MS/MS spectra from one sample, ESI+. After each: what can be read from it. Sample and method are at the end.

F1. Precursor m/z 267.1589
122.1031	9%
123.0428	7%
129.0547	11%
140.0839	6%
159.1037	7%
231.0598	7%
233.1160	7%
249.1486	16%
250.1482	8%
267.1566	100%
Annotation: Neutral losses: H2O to 249.1486. RT = 9.3 min

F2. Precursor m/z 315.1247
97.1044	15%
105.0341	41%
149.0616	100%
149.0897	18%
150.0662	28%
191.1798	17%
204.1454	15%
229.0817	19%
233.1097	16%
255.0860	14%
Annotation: [M+H]+ of C18H18O5; best candidate, uncertain: Diethylene glycol dibenzoate, O=C(OCCOCCOC(=O)c1ccccc1)c1ccccc1. RT = 9.8 min

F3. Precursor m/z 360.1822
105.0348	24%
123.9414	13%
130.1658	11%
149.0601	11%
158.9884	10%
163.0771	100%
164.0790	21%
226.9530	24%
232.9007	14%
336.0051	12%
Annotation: Tentative composition C20H26NO5+. RT = 9.9 min

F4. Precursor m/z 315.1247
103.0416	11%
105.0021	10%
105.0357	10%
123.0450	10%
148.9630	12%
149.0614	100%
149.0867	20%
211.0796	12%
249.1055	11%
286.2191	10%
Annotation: Tentative composition C18H19O5+. RT = 9.8 min.
Chance of each structure for C18H18O5 [M+H]+: Diethylene glycol dibenzoate, O=C(OCCOCCOC(=O)c1ccccc1)c1ccccc1 (31%) | something else (69%)

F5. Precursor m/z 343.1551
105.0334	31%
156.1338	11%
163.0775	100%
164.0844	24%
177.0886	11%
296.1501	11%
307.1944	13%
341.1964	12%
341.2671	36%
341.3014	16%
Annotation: Likely Di(propylene glycol) dibenzoate, CC(COCC(C)OC(=O)c1ccccc1)OC(=O)c1ccccc1 or a close isomer (C20H22O5, [M+H]+). RT = 9.4 min.
Chance of each structure for C20H22O5 [M+H]+: Di(propylene glycol) dibenzoate, CC(COCC(C)OC(=O)c1ccccc1)OC(=O)c1ccccc1 (43%) | 2-(2-benzoyloxypropoxy)propyl benzoate, CC(COC(=O)c1ccccc1)OCC(C)OC(=O)c1ccccc1 (6%) | 3-(3-benzoyloxypropoxy)propyl benzoate, O=C(OCCCOCCCOC(=O)c1ccccc1)c1ccccc1 (5%) | something else (46%)

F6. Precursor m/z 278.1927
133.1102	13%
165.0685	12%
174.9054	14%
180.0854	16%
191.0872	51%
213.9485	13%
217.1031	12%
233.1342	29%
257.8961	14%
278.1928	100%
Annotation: Neutral losses: C2H7N to 233.1342. Tentative composition C20H24N+. RT = 10.0 min

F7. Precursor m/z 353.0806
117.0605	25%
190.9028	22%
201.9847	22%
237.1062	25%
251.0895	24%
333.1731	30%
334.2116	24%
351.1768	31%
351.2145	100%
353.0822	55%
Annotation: Tentative composition C18H18KO5+. Another ion of the same compound would help confirm this. Much of the strong signal is not assigned to this ion. RT = 9.6 min

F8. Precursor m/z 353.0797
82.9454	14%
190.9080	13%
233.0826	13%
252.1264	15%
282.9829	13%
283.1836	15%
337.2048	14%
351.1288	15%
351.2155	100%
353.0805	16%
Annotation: Tentative composition C18H18KO5+. Another ion of the same compound would help confirm this. Much of the strong signal is not assigned to this ion. RT = 9.8 min

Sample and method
Organism: Homo sapiens
MS platform: maXis
Preparation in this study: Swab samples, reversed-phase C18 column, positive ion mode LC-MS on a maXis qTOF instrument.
This injection: method: C18 column, positive mode, maXis; material: swab, mouth
Study: Surferbiome Morocco
Keywords: surferbiome, americangut
MassIVE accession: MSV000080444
